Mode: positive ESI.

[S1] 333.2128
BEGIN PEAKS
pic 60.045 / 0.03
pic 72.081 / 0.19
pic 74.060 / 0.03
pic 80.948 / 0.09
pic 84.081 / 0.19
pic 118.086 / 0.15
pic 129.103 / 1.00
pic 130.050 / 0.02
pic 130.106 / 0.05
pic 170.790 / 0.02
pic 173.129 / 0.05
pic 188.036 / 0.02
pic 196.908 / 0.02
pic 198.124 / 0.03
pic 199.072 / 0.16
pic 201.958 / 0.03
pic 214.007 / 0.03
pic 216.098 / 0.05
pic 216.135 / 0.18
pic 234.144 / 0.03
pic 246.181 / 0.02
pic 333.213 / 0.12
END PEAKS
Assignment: Fragments with one fitting formula: 173.129 C8H17N2O2+, 129.103 C6H13N2O+, 118.086 C5H12NO2+, 84.081 C5H10N+, 72.081 C4H10N+. Often a marker: 84.081 (lysine or pipecolate immonium); isomers are possible. Retention 0.5 min.

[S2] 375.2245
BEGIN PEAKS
pic 70.065 / 0.05 = C4H8N+
pic 72.081 / 0.35 = C4H10N+
pic 84.045 / 0.18 = C4H6NO+
pic 84.081 / 0.24 = C5H10N+
pic 86.097 / 1.00 = C5H12N+
pic 102.055 / 0.10 = C4H8NO2+
pic 118.087 / 0.08 = C5H12NO2+
pic 129.103 / 0.34 = C6H13N2O+
pic 130.050 / 0.15 = C5H8NO3+
pic 130.087 / 0.22 = C6H12NO2+
pic 132.102 / 0.33 = C6H14NO2+
pic 133.061 / 0.28 = C4H9N2O3+
pic 147.077 / 0.13 = C5H11N2O3+
pic 147.113 / 0.46 = C6H15N2O2+
pic 189.124 / 0.08 = C8H17N2O3+
pic 201.124 / 0.34 = C9H17N2O3+
pic 217.082 / 0.05 = C8H13N2O5+
pic 229.119 / 0.05 = C10H17N2O4+
pic 245.077 / 0.05 = C9H13N2O6+
pic 246.145 / 0.14 = C10H20N3O4+
pic 260.197 / 0.17 = C12H26N3O3+
pic 375.224 / 0.24 = C16H31N4O6+ precursor
END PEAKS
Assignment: Tentatively glutamylvalyllysine, CC(C)C(NC(=O)C(N)CCC(=O)O)C(=O)NC(CCCCN)C(=O)O or a related isomer (C16H30N4O6, [M+H]+). Estimated probability 0.52. Retention 0.7 min.

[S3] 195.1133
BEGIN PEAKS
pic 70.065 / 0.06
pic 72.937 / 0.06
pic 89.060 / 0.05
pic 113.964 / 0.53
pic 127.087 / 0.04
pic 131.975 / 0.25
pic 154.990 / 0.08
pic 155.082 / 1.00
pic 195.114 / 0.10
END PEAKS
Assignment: Fragments with one fitting formula: 155.082 C7H11N2O2+, 89.060 C4H9O2+, 70.065 C4H8N+. Retention 0.9 min.

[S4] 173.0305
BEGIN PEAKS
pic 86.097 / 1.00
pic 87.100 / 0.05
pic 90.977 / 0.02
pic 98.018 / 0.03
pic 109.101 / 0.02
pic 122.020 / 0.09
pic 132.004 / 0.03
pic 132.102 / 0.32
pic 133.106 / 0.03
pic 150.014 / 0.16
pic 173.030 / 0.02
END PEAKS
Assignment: Not annotated. Retention 1.0 min.

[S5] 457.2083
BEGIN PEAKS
pic 61.973 / 0.07
pic 70.066 / 0.10 = C4H8N+
pic 81.076 / 0.06
pic 82.964 / 0.06
pic 107.049 / 0.38 = C7H7O+
pic 120.081 / 0.16 = C8H10N+
pic 136.076 / 0.35 = C8H10NO+
pic 146.942 / 0.07
pic 157.128 / 0.07
pic 166.086 / 0.27 = C9H12NO2+
pic 206.891 / 0.07
pic 221.209 / 0.08
pic 247.108 / 0.42 = C13H15N2O3+
pic 248.111 / 0.09
pic 268.786 / 0.07
pic 275.103 / 1.00 = C14H15N2O4+
pic 292.129 / 0.36 = C14H18N3O4+
pic 304.044 / 0.07
pic 333.016 / 0.08
pic 396.699 / 0.07
END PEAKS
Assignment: Ion C23H29N4O6+, likely [M+H]+ of C23H28N4O6; structure open. Estimated probability 0.89. Retention 1.1 min.
Chance of each structure for C23H28N4O6 [M+H]+: Gln-Tyr-Phe, NC(=O)CCC(N)C(=O)NC(Cc1ccc(O)cc1)C(=O)NC(Cc1ccccc1)C(=O)O 0.50; Tyr-Gln-Phe, NC(=O)CCC(NC(=O)C(N)Cc1ccc(O)cc1)C(=O)NC(Cc1ccccc1)C(=O)O 0.04; other 0.46

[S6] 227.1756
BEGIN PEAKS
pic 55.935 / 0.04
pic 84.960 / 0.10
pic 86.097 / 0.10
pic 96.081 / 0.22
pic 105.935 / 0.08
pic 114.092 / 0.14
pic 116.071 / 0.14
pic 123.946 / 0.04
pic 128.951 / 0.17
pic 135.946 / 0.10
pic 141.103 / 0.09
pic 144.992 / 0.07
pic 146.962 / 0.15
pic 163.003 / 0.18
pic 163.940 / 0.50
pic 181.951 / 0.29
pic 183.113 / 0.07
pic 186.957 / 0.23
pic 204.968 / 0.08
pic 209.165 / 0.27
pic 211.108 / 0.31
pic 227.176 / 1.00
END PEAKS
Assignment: Ion formula probably C12H23N2O2+. Much of the strong signal is not assigned to this ion. Retention 2.1 min.

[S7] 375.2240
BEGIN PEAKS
pic 55.055 / 0.02
pic 70.029 / 0.02
pic 70.065 / 0.05 = C4H8N+
pic 72.081 / 1.00 = C4H10N+
pic 73.084 / 0.05
pic 84.044 / 0.08 = C4H6NO+
pic 86.097 / 0.44 = C5H12N+
pic 102.055 / 0.08 = C4H8NO2+
pic 129.103 / 0.20 = C6H13N2O+
pic 132.102 / 0.04 = C6H14NO2+
pic 143.118 / 0.03
pic 157.097 / 0.13 = C7H13N2O2+
pic 171.113 / 0.21 = C8H15N2O2+
pic 182.045 / 0.06 = C8H8NO4+
pic 205.119 / 0.14 = C8H17N2O4+
pic 217.082 / 0.15 = C8H13N2O5+
pic 225.160 / 0.08 = C12H21N2O2+
pic 244.130 / 0.04 = C10H18N3O4+
pic 245.077 / 0.12 = C9H13N2O6+
pic 262.140 / 0.03
pic 270.181 / 0.10 = C13H24N3O3+
END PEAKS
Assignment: Ion C16H31N4O6+, likely [M+H]+ of C16H30N4O6; structure open. Estimated probability 0.79. Retention 2.4 min.

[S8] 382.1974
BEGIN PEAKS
pic 70.065 / 0.31 = C4H8N+
pic 72.081 / 0.18 = C4H10N+
pic 74.060 / 0.08 = C3H8NO+
pic 84.044 / 0.06 = C4H6NO+
pic 86.097 / 0.11 = C5H12N+
pic 107.912 / 0.06
pic 110.071 / 0.08 = C5H8N3+
pic 120.081 / 0.24 = C8H10N+
pic 129.066 / 0.11 = C5H9N2O2+
pic 129.103 / 0.10 = C6H13N2O+
pic 136.076 / 0.08 = C8H10NO+
pic 156.077 / 0.07 = C6H10N3O2+
pic 164.107 / 0.08 = C10H14NO+
pic 166.086 / 0.11 = C9H12NO2+
pic 186.124 / 0.09 = C8H16N3O2+
pic 189.088 / 0.07 = C7H13N2O4+
pic 207.150 / 1.00 = C12H19N2O+
pic 208.153 / 0.08
pic 217.082 / 0.21 = C8H13N2O5+
pic 223.155 / 0.06 = C10H23O5+
pic 235.144 / 0.26 = C13H19N2O2+
pic 382.198 / 0.43 = C18H28N3O6+ precursor
END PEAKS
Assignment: Ion formula probably C18H28N3O6+. This spectrum alone may not be enough to confirm it. Estimated probability 0.62. Retention 2.8 min.

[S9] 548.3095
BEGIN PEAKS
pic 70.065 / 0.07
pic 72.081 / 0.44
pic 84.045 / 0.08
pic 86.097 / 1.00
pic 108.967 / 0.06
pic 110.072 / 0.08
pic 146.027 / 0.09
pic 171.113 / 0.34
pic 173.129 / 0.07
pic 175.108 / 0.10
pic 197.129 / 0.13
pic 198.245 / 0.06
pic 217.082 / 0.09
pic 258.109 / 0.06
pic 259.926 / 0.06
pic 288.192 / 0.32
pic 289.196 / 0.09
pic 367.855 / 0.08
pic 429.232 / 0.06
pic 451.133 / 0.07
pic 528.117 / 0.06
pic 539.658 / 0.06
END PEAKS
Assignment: Fragments with one fitting formula: 173.129 C8H17N2O2+, 171.113 C8H15N2O2+, 110.072 C5H8N3+, 86.097 C5H12N+, 84.045 C4H6NO+, 72.081 C4H10N+, 70.065 C4H8N+. Often a marker: 86.097 (leucine or isoleucine immonium); isomers are possible. Retention 3.0 min.

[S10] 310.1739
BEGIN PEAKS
pic 51.053 / 0.02
pic 56.050 / 0.03 = C3H6N+
pic 70.065 / 0.14 = C4H8N+
pic 72.081 / 0.07 = C4H10N+
pic 74.060 / 0.04 = C3H8NO+
pic 79.114 / 0.02
pic 86.097 / 0.05 = C5H12N+
pic 104.053 / 0.04
pic 108.079 / 0.03 = C5H11NNa+
pic 110.072 / 0.05 = C5H8N3+
pic 117.955 / 0.03
pic 118.983 / 0.03
pic 119.870 / 0.03
pic 123.927 / 0.03
pic 140.845 / 0.03
pic 178.814 / 0.03
pic 211.106 / 0.60 = C8H16N2NaO3+
pic 235.067 / 0.03
pic 248.789 / 0.04
pic 281.066 / 0.04
pic 294.675 / 0.03
pic 310.174 / 1.00 = C13H25N3NaO4+ precursor
END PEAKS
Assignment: Ion formula probably C13H25N3NaO4+. Estimated probability 0.74. Retention 3.0 min.
Chance of each structure for C13H25N3O4 [M+Na]+: Val-Val-Ala, CC(NC(=O)C(NC(=O)C(N)C(C)C)C(C)C)C(=O)O 0.05; Val-Ala-Val, CC(NC(=O)C(N)C(C)C)C(=O)NC(C(=O)O)C(C)C 0.03; Val-Ile-Gly, CCC(C)C(NC(=O)C(N)C(C)C)C(=O)NCC(=O)O 0.03; other 0.89

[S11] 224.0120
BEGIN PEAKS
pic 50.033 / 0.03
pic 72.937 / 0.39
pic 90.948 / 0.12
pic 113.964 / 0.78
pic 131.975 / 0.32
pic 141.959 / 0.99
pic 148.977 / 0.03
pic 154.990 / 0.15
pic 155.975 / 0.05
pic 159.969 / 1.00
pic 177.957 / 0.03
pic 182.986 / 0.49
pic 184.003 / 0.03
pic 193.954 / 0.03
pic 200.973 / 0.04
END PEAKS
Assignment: Reads as inorganic or metal-containing ion. Estimated probability 0.80. Retention 3.2 min.

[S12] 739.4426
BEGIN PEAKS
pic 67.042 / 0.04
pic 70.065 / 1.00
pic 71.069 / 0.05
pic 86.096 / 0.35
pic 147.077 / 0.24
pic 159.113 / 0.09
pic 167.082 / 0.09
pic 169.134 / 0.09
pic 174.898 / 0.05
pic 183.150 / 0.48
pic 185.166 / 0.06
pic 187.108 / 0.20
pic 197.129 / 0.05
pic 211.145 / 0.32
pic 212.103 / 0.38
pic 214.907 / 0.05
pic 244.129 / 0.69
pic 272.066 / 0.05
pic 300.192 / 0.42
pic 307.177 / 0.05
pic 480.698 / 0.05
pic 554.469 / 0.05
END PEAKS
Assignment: Fragments with one fitting formula: 169.134 C9H17N2O+, 167.082 C8H11N2O2+, 159.113 C7H15N2O2+, 147.077 C5H11N2O3+, 86.096 C5H12N+, 70.065 C4H8N+. Often a marker: 86.096 (leucine or isoleucine immonium), 70.065 (proline immonium); isomers are possible. Retention 4.1 min.

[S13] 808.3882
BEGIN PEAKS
pic 54.999 / 0.05
pic 59.923 / 0.07
pic 68.949 / 0.06
pic 70.065 / 1.00 = C4H8N+
pic 72.081 / 0.12 = C4H10N+
pic 77.012 / 0.08
pic 94.970 / 0.07
pic 109.907 / 0.07
pic 120.081 / 0.16 = C8H10N+
pic 134.932 / 0.08
pic 136.077 / 0.12 = C8H10NO+
pic 194.983 / 0.07
pic 265.093 / 0.07 = C11H13N4O4+
pic 313.686 / 0.08
pic 320.160 / 0.13 = C14H20N6O3+•
pic 350.738 / 0.08
pic 360.187 / 0.09 = C13H30NO10+
pic 423.652 / 0.08
pic 501.562 / 0.08
pic 780.400 / 0.08
END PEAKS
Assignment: Ion formula probably C40H54N7O11+. Estimated probability 0.80. Retention 4.4 min.

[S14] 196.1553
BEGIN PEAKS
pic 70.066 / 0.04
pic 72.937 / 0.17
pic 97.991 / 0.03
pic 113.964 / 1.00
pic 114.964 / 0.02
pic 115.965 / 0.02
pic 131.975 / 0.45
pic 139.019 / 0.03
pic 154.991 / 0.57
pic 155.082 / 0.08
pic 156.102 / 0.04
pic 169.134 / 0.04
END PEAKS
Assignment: Reads as inorganic or metal-containing ion. Estimated probability 0.80. Retention 5.0 min.

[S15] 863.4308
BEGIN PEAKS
pic 70.066 / 1.00 = C4H8N+
pic 120.081 / 0.33 = C8H10N+
pic 141.103 / 0.32 = C7H13N2O+
pic 169.097 / 0.18 = C8H13N2O2+
pic 199.108 / 0.12 = C9H15N2O3+
pic 217.134 / 0.09 = C13H17N2O+
pic 227.103 / 0.50 = C10H15N2O4+
pic 257.023 / 0.08
pic 282.248 / 0.09
pic 336.006 / 0.08 = C7H6N5O11+
pic 338.996 / 0.08
pic 352.943 / 0.08
pic 368.907 / 0.09
pic 407.875 / 0.08
pic 429.250 / 0.09
pic 455.817 / 0.08
pic 461.323 / 0.09
pic 499.778 / 0.08
pic 547.734 / 0.08
pic 548.086 / 0.08
pic 593.084 / 0.08
pic 661.077 / 0.09
END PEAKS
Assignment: Ion formula probably C43H59N8O11+. Estimated probability 0.53. Retention 5.0 min.

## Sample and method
Source: Staphylococcus aureus
Mass spectrometer: Q Exactive
Preparation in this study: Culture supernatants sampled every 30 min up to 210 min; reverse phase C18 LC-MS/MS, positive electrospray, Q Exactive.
Material: culture supernatant
Time: 060 min
Method: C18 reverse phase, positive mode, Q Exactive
Medium: cation-adjusted Mueller-Hinton broth
Project: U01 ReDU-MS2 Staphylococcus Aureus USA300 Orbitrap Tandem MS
